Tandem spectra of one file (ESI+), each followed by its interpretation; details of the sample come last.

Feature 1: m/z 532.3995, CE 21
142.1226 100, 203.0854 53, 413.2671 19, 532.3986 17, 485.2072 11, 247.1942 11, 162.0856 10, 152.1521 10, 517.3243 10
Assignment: Candidate ion formulas, none certain: C32H54NO5+, score 0.33. The spectrum may be mixed. RT 6.0 min.

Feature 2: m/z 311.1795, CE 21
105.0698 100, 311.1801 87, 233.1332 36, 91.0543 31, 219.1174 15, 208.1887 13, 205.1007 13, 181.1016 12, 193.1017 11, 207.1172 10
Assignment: Mass differences fit C6H6 to 233.1332. RT 5.4 min.

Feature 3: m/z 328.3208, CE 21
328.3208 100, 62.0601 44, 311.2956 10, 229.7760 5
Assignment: Tentatively NAE 18:0, CCCCCCCCCCCCCCCCCC(=O)NCCO or a related isomer (C20H41NO2, [M+H]+). Likely class: Organonitrogen compounds. (p = 0.62). RT 5.5 min.
Assigned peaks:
- 62.0601 = C2H8NO+
- 328.3208 = C20H42NO2+ precursor
Chance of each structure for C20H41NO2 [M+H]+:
- NAE 18:0, CCCCCCCCCCCCCCCCCC(=O)NCCO, p=41%
- none of these, p=59%

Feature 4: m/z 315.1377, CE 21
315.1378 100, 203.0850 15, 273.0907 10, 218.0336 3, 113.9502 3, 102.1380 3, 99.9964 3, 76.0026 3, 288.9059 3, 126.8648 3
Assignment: Tentative composition C22H19O2+. A better scan would help confirm this. (p = 0.89). RT 5.1 min.
Assigned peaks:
- 203.0850 = C16H11+
- 273.0907 = C19H13O2+ loss of C3H6
- 315.1378 = C22H19O2+ precursor

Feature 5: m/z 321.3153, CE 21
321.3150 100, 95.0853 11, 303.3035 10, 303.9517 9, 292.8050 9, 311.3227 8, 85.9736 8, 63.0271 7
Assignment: Tentative composition C22H41O+. RT 5.6 min.

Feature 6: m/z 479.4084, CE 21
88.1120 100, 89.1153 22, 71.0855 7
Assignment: No confident match or formula. RT 5.9 min.

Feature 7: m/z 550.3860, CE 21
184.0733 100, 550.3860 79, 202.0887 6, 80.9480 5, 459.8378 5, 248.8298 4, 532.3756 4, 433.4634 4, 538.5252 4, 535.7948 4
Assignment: Likely the lipid LPC 20:1 (C28H56NO7P, [M+H]+). A better scan would help confirm this. (p = 0.86). RT 5.1 min.
Assigned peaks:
- 184.0733 = C5H15NO4P+
- 532.3756 = C28H55NO6P+ loss of H2O
- 550.3860 = C28H57NO7P+ precursor

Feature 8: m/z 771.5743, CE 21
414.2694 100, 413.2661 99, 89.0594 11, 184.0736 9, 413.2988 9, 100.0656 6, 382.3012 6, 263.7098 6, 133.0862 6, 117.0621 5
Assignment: No confident match or formula. RT 5.6 min.

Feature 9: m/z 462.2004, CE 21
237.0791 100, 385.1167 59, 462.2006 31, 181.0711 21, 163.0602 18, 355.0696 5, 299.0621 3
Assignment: Candidate ion formulas, none certain: C17H36NO11S+, score 0.28. RT 5.9 min.

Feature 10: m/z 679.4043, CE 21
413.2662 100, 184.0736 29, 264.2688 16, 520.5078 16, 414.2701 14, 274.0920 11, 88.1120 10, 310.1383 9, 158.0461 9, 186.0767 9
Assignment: No confident match or formula. RT 6.0 min.

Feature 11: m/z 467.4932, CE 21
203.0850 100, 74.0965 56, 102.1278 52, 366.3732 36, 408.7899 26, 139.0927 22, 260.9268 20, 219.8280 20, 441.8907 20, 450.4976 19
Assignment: Candidate ion formulas, none certain: C30H63N2O+, score 0.50. The first would be C30H62N2O as [M+H]+. Under C30H63N2O+: peaks explained: 366.3732 C24H48NO+, 102.1278 C6H16N+, 74.0965 C4H12N+. RT 6.1 min.

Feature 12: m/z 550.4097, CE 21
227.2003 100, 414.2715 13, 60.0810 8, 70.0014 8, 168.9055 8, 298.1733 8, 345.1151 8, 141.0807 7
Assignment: Candidate ion formulas, none certain: C32H56NO6+, score 0.70. RT 6.0 min.

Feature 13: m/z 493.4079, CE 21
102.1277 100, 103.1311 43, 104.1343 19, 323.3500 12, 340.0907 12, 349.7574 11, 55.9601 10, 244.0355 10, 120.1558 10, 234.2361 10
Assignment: Tentative composition C30H54NO4+. What was isolated is the M+1 isotope of that ion. RT 5.8 min.

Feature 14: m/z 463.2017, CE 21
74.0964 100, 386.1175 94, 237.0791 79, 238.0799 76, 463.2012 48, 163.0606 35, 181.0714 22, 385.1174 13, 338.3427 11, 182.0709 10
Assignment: Unknown. RT 5.9 min.

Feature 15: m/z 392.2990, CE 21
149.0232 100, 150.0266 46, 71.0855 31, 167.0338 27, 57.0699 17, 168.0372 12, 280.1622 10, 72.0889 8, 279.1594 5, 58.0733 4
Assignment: Unassigned. RT 5.6 min.

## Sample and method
Sample origin: Homo sapiens; human cytomegalovirus
Acquired on: Thermo Orbitrap Exploris 240
Sample: strain: primary human foreskin fibroblasts (HFF); material: cultured primary fibroblast cells; treatment: HCMV infection with vehicle (water); method: positive mode, reversed phase C18; time: 72 hours post infection; chromatography: Reversed phase; Phenomenex Kinetex C18 (100 x 2.1mm,2.6um)
Study: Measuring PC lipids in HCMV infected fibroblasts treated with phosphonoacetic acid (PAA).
